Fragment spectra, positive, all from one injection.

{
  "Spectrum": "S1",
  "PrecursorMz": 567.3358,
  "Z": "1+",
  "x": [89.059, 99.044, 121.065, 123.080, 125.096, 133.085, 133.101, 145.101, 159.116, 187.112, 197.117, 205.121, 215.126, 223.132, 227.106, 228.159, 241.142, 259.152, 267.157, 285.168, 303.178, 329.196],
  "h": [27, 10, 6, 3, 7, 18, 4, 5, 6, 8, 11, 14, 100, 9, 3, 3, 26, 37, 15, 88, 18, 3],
  "ann": ["C4H9O2+", "C5H7O2+", "C8H9O+", "", "C8H13O+", "C6H13O3+", "C10H13+", "C11H13+", "C12H15+", "", "C11H17O3+", "C13H17O2+", "C11H19O4+", "", "", "", "C13H21O4+", "C13H23O5+", "C15H23O4+", "C15H25O5+", "C15H27O6+", ""]
}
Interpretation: Ion C27H51O12+, likely [M+H]+ of C27H50O12; structure open. Observed at 362 s.

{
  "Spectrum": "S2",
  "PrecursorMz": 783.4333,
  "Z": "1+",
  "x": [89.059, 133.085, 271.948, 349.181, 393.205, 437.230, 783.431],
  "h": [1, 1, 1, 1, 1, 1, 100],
  "ann": ["C4H9O2+", "C6H13O3+", "", "C14H30NaO8+", "C25H29O4+", "", "C35H68NaO17+ (precursor)"]
}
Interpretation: Ion C35H68NaO17+, likely [M+Na]+ of C35H68O17; structure open. This ion alone may not settle the call. Observed at 378 s.

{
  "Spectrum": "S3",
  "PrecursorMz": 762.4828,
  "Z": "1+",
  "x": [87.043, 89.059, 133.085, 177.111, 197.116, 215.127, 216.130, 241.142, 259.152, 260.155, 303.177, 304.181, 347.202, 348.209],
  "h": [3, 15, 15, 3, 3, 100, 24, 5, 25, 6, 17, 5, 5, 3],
  "ann": ["", "C4H9O2+", "C6H13O3+", "", "", "C11H19O4+", "", "C13H21O4+", "C13H23O5+", "", "C15H27O6+", "", "", ""]
}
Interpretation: Ion C35H72NO16+, likely [M+NH4]+ of C35H68O16; structure open. Observed at 374 s.

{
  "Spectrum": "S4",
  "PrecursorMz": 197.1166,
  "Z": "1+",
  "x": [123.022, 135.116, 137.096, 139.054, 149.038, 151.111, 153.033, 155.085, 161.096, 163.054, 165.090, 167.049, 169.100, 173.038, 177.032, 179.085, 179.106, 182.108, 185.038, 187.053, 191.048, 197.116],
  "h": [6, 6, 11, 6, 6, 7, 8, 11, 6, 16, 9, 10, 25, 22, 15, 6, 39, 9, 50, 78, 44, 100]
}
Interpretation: Ion formula C11H17O3+; adduct and structure open. A better scan would help confirm this. Observed at 396 s.

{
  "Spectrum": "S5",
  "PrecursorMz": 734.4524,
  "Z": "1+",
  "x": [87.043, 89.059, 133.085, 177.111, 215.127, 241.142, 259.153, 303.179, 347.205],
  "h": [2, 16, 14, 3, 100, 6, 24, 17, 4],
  "ann": ["", "C4H9O2+", "C6H13O3+", "", "C11H19O4+", "C13H21O4+", "C13H23O5+", "C15H27O6+", "C17H31O7+"]
}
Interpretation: Ion C33H68NO16+, likely [M+NH4]+ of C33H64O16; structure open. Observed at 375 s.

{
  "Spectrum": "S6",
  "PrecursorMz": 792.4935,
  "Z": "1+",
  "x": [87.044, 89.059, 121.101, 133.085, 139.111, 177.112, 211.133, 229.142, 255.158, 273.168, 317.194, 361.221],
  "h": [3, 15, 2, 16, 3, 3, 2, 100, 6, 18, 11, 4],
  "ann": ["", "C4H9O2+", "", "C6H13O3+", "", "", "", "C12H21O4+", "C14H23O4+", "C14H25O5+", "C16H29O6+", ""]
}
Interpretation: Ion C36H74NO17+, likely [M+NH4]+ of C36H70O17; structure open. Observed at 404 s.

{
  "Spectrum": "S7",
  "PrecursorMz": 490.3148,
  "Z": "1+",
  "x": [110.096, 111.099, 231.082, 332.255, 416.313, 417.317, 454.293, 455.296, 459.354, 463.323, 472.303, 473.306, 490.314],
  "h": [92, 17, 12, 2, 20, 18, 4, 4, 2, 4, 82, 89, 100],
  "ann": ["C7H12N+", "", "", "", "C26H42NO3+ (C2H2O3 lost)", "", "", "", "", "", "C28H42NO5+ (H2O lost)", "", "C28H44NO6+ (precursor)"]
}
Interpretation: Tentative composition C28H44NO6+. Observed at 362 s.
Chance of each structure for C28H43NO6 [M+H]+: Borrelidin, CC1CC(C)CC(C)C(O)C(C#N)=CC=CCC(C2CCCC2C(=O)O)OC(=O)CC(O)C(C)C1: 0.18; other: 0.82

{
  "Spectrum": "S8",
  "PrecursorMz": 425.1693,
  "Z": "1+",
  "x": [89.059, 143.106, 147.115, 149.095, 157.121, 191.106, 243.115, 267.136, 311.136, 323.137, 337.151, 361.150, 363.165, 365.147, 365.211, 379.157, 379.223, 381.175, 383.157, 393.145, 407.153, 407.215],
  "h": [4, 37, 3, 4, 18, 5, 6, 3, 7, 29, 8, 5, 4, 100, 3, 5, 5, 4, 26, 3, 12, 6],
  "ann": ["", "C8H15O2+", "", "", "C9H17O2+", "C12H15O2+", "C19H15+", "", "", "C19H19N2O3+", "C20H21N2O3+ (C3H4O3 lost)", "", "", "C21H21N2O4+ (C2H4O2 lost)", "", "", "", "", "C21H23N2O5+ (C2H2O lost)", "", "", ""]
}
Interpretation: Ion C23H25N2O6+, likely [M+H]+ of C23H24N2O6; structure open. Observed at 408 s.

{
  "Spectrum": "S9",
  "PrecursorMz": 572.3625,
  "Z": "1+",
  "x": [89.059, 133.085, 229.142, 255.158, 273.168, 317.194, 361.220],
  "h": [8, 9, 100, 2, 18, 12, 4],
  "ann": ["C4H9O2+", "C6H13O3+", "C12H21O4+", "", "C14H25O5+", "", ""]
}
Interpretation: Tentatively O=C(CCCCCCCCC(=O)OCCOCCOCCOCCO)OCCOCCOCCOCCO (C26H50O12, [M+NH4]+). Observed at 387 s.
Chance of each structure for C26H50O12 [M+NH4]+: O=C(CCCCCCCCC(=O)OCCOCCOCCOCCO)OCCOCCOCCOCCO: 0.67; other: 0.33

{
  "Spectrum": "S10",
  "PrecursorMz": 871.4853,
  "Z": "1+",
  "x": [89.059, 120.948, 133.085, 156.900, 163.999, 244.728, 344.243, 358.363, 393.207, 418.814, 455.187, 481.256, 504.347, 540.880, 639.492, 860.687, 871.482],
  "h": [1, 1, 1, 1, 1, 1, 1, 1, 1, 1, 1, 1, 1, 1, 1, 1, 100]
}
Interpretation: Ion formula C39H76NaO19+; adduct and structure open. This ion alone may not settle the call. Observed at 383 s.

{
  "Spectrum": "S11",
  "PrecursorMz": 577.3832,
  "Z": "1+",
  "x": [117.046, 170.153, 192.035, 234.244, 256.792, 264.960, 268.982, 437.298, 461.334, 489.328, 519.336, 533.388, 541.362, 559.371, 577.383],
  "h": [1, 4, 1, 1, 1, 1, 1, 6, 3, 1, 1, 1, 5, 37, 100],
  "ann": ["", "C10H20NO+", "", "", "", "", "", "C24H41N2O5+", "C27H45N2O4+", "", "", "", "C32H49N2O5+ (2 H2O lost)", "C32H51N2O6+ (H2O lost)", "C32H53N2O7+ (precursor)"]
}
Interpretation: Tentative composition C32H53N2O7+. Observed at 404 s.

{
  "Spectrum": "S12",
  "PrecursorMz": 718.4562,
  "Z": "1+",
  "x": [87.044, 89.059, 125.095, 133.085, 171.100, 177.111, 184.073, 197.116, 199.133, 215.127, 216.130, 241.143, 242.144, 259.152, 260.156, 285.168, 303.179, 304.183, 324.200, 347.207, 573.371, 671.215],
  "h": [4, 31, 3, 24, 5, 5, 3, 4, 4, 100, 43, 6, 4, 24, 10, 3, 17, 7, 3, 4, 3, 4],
  "ann": ["C4H7O2+", "C4H9O2+", "", "C6H13O3+", "C9H15O3+", "C8H17O4+", "", "C11H17O3+", "", "C11H19O4+", "", "", "", "C13H23O5+", "", "", "C15H27O6+", "", "", "", "", ""]
}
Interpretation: Ion C33H68NO15+, likely [M+NH4]+ of C33H64O15; structure open. Observed at 372 s.

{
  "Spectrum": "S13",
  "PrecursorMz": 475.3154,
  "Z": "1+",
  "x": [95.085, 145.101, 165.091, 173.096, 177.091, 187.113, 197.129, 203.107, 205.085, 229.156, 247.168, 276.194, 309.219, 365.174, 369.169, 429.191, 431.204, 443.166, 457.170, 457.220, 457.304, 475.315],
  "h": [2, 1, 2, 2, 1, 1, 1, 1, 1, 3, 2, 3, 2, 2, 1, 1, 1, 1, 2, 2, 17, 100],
  "ann": ["C7H11+", "C11H13+", "", "", "", "", "", "", "C12H13O3+", "", "C16H23O2+", "C17H26NO2+", "C22H29O+", "", "", "", "", "", "", "", "C27H41N2O4+ (H2O lost)", "C27H43N2O5+ (precursor)"]
}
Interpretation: Ion formula C27H43N2O5+; adduct and structure open. A better scan would help confirm this. Observed at 377 s.

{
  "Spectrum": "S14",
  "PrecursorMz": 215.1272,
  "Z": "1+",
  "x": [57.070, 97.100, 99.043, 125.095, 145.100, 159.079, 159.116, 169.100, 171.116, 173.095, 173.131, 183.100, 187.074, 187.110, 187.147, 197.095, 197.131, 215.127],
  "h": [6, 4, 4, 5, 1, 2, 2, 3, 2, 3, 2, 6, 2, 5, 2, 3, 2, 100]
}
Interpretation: Tentative composition C11H19O4+. Observed at 359 s.

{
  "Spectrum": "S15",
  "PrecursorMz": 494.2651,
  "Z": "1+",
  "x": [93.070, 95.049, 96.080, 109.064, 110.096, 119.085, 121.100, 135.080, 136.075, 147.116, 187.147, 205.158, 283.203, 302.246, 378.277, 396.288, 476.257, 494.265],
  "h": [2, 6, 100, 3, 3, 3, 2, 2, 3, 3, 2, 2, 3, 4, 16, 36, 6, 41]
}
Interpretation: Losses from the precursor: H3PO4 to 396.288. Small ions: 96.080 C6H10N+, 95.049 C6H7O+. Ranked ion formulas (unconfirmed): C27H41ClNO5+, score 0.09. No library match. Observed at 410 s.

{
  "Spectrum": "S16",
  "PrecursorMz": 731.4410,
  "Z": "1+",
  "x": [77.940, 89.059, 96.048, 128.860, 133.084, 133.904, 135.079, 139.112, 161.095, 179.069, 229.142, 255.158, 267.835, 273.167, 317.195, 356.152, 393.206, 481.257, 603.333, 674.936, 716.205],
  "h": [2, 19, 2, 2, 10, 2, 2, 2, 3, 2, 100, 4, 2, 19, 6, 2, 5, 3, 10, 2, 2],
  "ann": ["", "C4H9O2+", "", "", "C6H13O3+", "", "", "", "", "", "C12H21O4+", "", "", "C14H25O5+", "", "", "", "", "", "", ""]
}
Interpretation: Tentative composition C34H67O16+. This ion alone may not settle the call. Observed at 401 s.

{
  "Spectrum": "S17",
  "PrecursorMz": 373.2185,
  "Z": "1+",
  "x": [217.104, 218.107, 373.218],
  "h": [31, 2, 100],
  "ann": ["C8H18NaO5+", "", "C17H34NaO7+ (precursor)"]
}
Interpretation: Ion C17H34NaO7+, likely [M+Na]+ of C17H34O7; structure open. Observed at 409 s.

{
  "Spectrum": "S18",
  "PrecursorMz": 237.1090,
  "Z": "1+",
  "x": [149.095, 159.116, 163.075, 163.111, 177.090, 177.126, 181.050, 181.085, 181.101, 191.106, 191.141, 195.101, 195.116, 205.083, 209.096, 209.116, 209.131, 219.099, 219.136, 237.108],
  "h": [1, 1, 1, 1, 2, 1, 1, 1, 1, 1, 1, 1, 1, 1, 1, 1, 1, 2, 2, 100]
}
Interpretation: Ion formula C11H18NaO4+; adduct and structure open. This ion alone may not settle the call. Observed at 358 s.

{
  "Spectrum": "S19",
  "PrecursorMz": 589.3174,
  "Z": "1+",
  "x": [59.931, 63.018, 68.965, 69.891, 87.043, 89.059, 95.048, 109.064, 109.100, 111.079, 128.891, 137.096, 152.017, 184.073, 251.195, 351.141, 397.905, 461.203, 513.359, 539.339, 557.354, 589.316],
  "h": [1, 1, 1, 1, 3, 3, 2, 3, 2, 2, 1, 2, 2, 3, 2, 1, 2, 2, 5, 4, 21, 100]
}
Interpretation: Tentative composition C27H50NaO12+. This ion alone may not settle the call. Observed at 406 s.

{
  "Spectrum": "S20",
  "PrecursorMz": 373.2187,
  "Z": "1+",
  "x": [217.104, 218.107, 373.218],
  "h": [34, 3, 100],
  "ann": ["C8H18NaO5+", "", "C17H34NaO7+ (precursor)"]
}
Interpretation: Ion C17H34NaO7+, likely [M+Na]+ of C17H34O7; structure open. Observed at 408 s.

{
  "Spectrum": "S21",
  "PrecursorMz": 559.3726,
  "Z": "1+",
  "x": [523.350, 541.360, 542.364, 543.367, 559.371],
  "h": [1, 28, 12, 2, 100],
  "ann": ["", "C32H49N2O5+ (H2O lost)", "", "", "C32H51N2O6+ (precursor)"]
}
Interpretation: Tentative composition C32H51N2O6+. Observed at 405 s.
Chance of each structure for C32H50N2O6 [M+H]+: CC1CC(C)CC(C)C(O)C(C#N)=CC=CCC(C2CCCC2C(=O)N2CCOCC2)OC(=O)CC(O)C(C)C1: 0.12; CC1(C)CC(C(CC(=O)O)NC(=O)CON=C2C=C3CCC4C(CCC5(C)C4CCC5(C)O)C3(C)CC2)CCO1: 0.04; other: 0.84

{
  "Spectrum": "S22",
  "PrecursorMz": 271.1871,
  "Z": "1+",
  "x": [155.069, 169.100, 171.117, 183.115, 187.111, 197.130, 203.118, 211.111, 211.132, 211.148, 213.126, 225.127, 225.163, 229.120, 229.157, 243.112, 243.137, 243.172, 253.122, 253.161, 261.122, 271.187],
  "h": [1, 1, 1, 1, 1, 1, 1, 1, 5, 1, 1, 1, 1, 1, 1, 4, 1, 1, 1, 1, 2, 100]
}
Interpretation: No confident formula. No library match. Observed at 396 s.

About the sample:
Source given for the study: environmental samples
Acquired on: LTQ Orbitrap Elite
Study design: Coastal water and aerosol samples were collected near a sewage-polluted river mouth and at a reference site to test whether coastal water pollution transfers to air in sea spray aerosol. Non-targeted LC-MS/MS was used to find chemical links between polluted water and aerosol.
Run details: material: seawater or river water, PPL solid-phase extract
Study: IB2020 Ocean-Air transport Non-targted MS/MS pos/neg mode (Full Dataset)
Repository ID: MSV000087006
